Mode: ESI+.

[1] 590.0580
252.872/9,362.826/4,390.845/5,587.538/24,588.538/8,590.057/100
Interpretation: Reads as inorganic or metal-containing ion. Estimated probability 0.80. Observed at 10.2 min.

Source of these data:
Organism or sample type: Mus musculus
Instrument: impact
Preparation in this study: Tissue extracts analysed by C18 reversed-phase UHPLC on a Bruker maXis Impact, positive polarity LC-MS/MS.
Method: C18 RP-UHPLC positive maXis Impact
Treatment: Candida colonization
Material: uterus
Repository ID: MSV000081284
